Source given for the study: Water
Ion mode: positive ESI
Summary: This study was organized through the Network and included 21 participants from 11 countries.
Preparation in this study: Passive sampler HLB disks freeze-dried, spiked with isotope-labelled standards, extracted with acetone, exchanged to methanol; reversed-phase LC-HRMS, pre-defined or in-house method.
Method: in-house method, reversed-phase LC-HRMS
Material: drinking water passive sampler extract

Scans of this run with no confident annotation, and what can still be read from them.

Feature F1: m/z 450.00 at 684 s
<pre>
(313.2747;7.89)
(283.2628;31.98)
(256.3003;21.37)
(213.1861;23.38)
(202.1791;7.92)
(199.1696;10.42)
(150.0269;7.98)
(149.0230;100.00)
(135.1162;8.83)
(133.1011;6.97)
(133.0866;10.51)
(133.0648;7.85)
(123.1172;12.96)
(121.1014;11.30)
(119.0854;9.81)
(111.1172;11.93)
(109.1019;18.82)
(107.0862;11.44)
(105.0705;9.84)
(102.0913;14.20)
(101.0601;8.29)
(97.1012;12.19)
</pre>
Fragments with one fitting formula: 123.1172 C9H15+, 119.0854 C9H11+, 111.1172 C8H15+, 102.0913 C5H12NO+, 101.0601 C5H9O2+, 97.1012 C7H13+. No confident formula. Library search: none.

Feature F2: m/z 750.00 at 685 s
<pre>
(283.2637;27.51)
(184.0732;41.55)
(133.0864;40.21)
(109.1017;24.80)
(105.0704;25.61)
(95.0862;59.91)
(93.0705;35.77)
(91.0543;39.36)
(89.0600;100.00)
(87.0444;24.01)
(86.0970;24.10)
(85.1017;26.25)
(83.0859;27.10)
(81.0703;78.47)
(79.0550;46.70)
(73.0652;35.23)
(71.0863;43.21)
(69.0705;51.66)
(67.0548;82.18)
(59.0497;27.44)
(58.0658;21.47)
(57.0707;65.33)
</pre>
Fragments with one fitting formula: 109.1017 C8H13+, 105.0704 C8H9+, 91.0543 C7H7+, 89.0600 C4H9O2+, 87.0444 C4H7O2+, 85.1017 C6H13+, 83.0859 C6H11+, 81.0703 C6H9+, 73.0652 C4H9O+. Commonly read as 91.0543 (benzyl or tropylium), 89.0600 (polyethylene glycol unit), though other structures fit. No confident formula. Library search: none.

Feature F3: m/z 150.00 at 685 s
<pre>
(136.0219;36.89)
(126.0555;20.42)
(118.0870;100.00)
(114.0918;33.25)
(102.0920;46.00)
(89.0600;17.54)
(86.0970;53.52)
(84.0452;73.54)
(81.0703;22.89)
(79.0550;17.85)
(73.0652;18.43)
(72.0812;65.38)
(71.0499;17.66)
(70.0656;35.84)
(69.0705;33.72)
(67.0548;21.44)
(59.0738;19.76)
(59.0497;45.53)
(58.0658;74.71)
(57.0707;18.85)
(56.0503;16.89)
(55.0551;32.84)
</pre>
No confident formula. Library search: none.
